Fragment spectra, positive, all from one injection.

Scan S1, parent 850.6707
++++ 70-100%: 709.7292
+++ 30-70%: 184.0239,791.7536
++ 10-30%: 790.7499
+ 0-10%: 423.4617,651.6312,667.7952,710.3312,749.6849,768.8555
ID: Best ion formula, uncertain: C48H93NNaO9+. Another ion of the same compound would help confirm this. RT 62.7 min.

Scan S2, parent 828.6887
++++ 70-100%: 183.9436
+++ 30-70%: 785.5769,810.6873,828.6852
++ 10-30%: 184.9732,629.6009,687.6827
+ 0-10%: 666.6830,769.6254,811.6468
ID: Best ion formula, uncertain: C48H94NO9+. This scan alone may not settle the call. RT 62.7 min.

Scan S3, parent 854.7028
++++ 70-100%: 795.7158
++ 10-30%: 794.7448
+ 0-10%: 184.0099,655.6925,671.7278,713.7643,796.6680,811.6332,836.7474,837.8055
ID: Best ion formula, uncertain: C50H96NO9+. Another ion of the same compound would help confirm this. Much of the strong signal is not assigned to this ion. RT 62.7 min.

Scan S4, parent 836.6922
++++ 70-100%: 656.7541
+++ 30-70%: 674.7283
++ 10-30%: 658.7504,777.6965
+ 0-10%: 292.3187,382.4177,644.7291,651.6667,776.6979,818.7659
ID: Ion formula C50H94NO8+; adduct and structure open. This scan alone may not settle the call. Much of the strong signal is not assigned to this ion. RT 62.8 min.

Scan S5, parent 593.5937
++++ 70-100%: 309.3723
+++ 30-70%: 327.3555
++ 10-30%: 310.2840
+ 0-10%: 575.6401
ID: Best ion formula, uncertain: C38H77N2O2+. This scan alone may not settle the call. Much of the strong signal is not assigned to this ion. RT 62.8 min.

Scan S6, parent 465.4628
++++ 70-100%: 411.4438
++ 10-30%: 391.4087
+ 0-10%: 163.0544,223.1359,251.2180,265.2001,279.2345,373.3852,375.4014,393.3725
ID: Best ion formula, uncertain: C31H61O2+. Another ion of the same compound would help confirm this. Much of the strong signal is not assigned to this ion. RT 62.8 min.

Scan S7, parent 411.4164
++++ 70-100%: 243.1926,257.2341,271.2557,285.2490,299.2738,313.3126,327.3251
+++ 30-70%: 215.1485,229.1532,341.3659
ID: Best ion formula, uncertain: C27H55O2+. This scan alone may not settle the call. Much of the strong signal is not assigned to this ion. RT 62.9 min.

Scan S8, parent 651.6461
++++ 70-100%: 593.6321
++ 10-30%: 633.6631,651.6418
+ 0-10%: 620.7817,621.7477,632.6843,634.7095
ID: Likely inorganic or metal-containing ion. This scan alone may not settle the call. Estimated probability 0.78. RT 62.9 min.

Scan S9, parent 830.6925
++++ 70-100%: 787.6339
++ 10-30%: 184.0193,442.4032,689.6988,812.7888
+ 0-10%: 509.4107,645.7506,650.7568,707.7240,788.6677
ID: Ion formula C48H97NO7P+; adduct and structure open. This scan alone may not settle the call. Much of the strong signal is not assigned to this ion. RT 62.9 min.

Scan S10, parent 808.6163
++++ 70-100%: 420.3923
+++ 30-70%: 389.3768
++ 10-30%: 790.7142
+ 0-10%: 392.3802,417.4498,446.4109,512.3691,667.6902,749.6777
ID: Best ion formula, uncertain: C47H87NO7P+. This scan alone may not settle the call. RT 62.9 min.

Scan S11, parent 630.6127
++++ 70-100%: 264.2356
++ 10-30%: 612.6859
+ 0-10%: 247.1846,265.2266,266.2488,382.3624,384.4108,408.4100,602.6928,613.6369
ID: Best ion formula, uncertain: C42H80NO2+. This scan alone may not settle the call. Much of the strong signal is not assigned to this ion. RT 63.1 min.

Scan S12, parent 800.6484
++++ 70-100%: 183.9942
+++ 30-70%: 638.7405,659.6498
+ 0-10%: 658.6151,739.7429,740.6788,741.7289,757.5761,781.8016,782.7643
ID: Best ion formula, uncertain: C46H91NO7P+. This scan alone may not settle the call. RT 63.2 min.

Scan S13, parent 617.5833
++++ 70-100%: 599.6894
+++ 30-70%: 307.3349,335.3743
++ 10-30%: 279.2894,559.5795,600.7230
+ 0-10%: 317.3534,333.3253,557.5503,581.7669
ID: Best ion formula, uncertain: C41H77O3+. This scan alone may not settle the call. RT 63.2 min.

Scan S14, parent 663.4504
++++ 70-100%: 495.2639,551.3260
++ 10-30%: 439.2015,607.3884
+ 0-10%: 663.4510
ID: Likely Tris(2,4-di-tert-butylphenyl)phosphate, CC(C)(C)c1ccc(OP(=O)(Oc2ccc(C(C)(C)C)cc2C(C)(C)C)Oc2ccc(C(C)(C)C)cc2C(C)(C)C)c(C(C)(C)C)c1 or a close isomer (C42H63O4P, [M+H]+). Likely class: Organic phosphoric acids and derivatives. Estimated probability 0.75. RT 63.2 min.
Chance of each structure for C42H63O4P [M+H]+: Tris(2,4-di-tert-butylphenyl)phosphate, CC(C)(C)c1ccc(OP(=O)(Oc2ccc(C(C)(C)C)cc2C(C)(C)C)Oc2ccc(C(C)(C)C)cc2C(C)(C)C)c(C(C)(C)C)c1: 0.40; tris(3,5-ditert-butylphenyl) phosphate, CC(C)(C)c1cc(OP(=O)(Oc2cc(C(C)(C)C)cc(C(C)(C)C)c2)Oc2cc(C(C)(C)C)cc(C(C)(C)C)c2)cc(C(C)(C)C)c1: 0.04; something else: 0.56
Peak assignments: 663.4510: precursor; 607.3884: C38H56O4P+ (loss of C4H8); 551.3260: C34H48O4P+; 495.2639: C30H40O4P+; 439.2015: C26H32O4P+

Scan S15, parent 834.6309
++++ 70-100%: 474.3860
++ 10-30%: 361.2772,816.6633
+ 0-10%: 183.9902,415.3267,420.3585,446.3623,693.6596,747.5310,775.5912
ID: Ion formula C49H89NO7P+; adduct and structure open. Likely class: Glycerophospholipids. This scan alone may not settle the call. Estimated probability 0.91. RT 63.4 min.
Peak assignments: 747.5310: C44H76O7P+ (loss of C5H13N)

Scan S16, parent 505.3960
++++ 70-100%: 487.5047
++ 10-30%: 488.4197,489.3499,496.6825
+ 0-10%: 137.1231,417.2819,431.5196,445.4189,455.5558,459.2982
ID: Best ion formula, uncertain: C30H53N2O4+. This scan alone may not settle the call. RT 63.4 min.

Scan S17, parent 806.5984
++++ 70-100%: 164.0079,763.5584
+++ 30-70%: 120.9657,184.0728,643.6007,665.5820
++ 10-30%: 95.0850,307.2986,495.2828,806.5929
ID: Best ion formula, uncertain: C45H86NNaO7P+. Likely class: Glycerophospholipids. Estimated probability 0.65. RT 63.4 min.
Peak assignments: 806.5929: precursor; 763.5584: C43H81NaO7P+ (loss of C2H5N); 665.5820: C43H78NaO3+; 643.6007: C43H79O3+; 495.2828: C25H45NaO6P+; 307.2986: C21H39O+; 164.0079: C2H8NNaO4P+; 95.0850: C7H11+

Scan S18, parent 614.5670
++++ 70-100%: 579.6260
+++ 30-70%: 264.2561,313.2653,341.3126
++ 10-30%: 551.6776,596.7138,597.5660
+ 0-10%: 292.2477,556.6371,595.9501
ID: Best ion formula, uncertain: C37H76NO5+. This scan alone may not settle the call. Much of the strong signal is not assigned to this ion. RT 63.5 min.

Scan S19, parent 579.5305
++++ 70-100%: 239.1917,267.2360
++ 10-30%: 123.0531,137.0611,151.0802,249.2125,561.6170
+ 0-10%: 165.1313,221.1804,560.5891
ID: Ion formula C37H71O4+; adduct and structure open. This scan alone may not settle the call. RT 63.5 min.

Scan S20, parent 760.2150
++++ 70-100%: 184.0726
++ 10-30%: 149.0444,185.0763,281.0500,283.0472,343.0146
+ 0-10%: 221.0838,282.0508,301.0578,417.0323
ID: Likely siloxane background ion. Estimated probability 0.95. RT 63.6 min.

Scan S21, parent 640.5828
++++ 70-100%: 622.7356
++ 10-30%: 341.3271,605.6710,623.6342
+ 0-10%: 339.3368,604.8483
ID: Best ion formula, uncertain: C39H78NO5+. Much of the strong signal is not assigned to this ion. RT 63.6 min.

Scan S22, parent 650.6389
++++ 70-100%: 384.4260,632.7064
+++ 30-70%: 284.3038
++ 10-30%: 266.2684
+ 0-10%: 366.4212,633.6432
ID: Ion formula C42H84NO3+; adduct and structure open. This scan alone may not settle the call. RT 63.6 min.

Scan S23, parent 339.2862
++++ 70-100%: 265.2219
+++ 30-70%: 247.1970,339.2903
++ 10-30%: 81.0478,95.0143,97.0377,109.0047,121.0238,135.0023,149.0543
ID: Best ion formula, uncertain: C21H39O3+. This scan alone may not settle the call. Much of the strong signal is not assigned to this ion. RT 63.7 min.

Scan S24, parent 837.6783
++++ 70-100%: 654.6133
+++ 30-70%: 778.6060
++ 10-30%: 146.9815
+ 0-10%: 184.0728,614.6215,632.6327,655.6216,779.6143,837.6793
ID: Likely the lipid SM 42:1;O2 (C47H95N2O6P, [M+Na]+). Estimated probability 0.83. RT 63.7 min.
Peak assignments: 837.6793: precursor; 778.6060: C44H86NNaO6P+ (loss of C3H9N); 654.6133: C42H81NNaO2+; 146.9815: C2H5NaO4P+

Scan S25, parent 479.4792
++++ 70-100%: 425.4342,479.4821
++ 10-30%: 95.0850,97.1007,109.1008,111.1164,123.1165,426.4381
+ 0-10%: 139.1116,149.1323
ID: Best ion formula, uncertain: C32H63O2+. Estimated probability 0.58. RT 63.9 min.
Peak assignments: 479.4821: precursor; 425.4342: C28H57O2+ (loss of C4H6); 149.1323: C11H17+; 139.1116: C9H15O+; 123.1165: C9H15+; 111.1164: C8H15+; 109.1008: C8H13+; 97.1007: C7H13+; 95.0850: C7H11+

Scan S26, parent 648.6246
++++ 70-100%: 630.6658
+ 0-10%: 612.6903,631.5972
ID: Best ion formula, uncertain: C42H82NO3+. Much of the strong signal is not assigned to this ion. RT 63.9 min.

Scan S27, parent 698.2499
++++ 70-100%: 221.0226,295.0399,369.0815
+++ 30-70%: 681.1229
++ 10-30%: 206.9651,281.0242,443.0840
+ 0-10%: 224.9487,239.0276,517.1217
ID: Likely siloxane background ion. This scan alone may not settle the call. Estimated probability 0.93. RT 64.0 min.

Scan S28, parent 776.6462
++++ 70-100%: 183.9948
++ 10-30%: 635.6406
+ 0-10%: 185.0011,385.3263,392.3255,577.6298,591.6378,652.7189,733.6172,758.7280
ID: Best ion formula, uncertain: C44H91NO7P+. RT 64.0 min.

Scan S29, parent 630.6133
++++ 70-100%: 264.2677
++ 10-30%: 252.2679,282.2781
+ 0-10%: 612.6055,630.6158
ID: A weak lead: Cer 42:2;O2, C42H81NO3, [M+H-H2O]+. Estimated probability 0.67. RT 64.0 min.
Peak assignments: 630.6158: precursor; 282.2781: C18H36NO+; 264.2677: C18H34N+; 252.2679: C17H34N+

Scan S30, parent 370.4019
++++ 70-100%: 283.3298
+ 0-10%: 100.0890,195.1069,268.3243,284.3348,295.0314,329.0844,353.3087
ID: Ion formula C24H52NO+; adduct and structure open. This scan alone may not settle the call. Much of the strong signal is not assigned to this ion. RT 64.1 min.

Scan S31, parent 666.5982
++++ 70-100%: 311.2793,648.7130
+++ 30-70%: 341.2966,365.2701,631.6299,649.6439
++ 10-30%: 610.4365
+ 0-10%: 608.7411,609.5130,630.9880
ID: Best ion formula, uncertain: C41H80NO5+. Much of the strong signal is not assigned to this ion. RT 64.1 min.

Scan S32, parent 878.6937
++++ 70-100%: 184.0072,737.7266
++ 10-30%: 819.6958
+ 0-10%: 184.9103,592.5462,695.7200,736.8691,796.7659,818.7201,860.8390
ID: Best ion formula, uncertain: C52H97NO7P+. Another ion of the same compound would help confirm this. Estimated probability 0.67. RT 64.2 min.
Peak assignments: 819.6958: C51H96O5P+ (loss of CHNO2)

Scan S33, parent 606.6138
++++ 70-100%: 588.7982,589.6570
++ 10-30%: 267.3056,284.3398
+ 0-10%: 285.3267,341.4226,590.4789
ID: Ion formula C40H80NO2+; adduct and structure open. This scan alone may not settle the call. Much of the strong signal is not assigned to this ion. RT 64.2 min.

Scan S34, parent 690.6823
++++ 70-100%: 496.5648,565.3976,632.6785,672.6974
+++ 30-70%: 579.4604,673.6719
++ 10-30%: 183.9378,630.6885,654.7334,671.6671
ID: Likely inorganic or metal-containing ion. Estimated probability 0.65. RT 64.2 min.

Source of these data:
Source: Homo sapiens
Acquired on: LTQ Orbitrap Velos
Preparation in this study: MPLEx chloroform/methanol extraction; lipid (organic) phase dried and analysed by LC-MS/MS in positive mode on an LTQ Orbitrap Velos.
Treatment: MERS-CoV delta35 mutant infection
Method: lipidomics, positive mode
Material: Calu-3 2B4 cells
Time: 12 hours
Data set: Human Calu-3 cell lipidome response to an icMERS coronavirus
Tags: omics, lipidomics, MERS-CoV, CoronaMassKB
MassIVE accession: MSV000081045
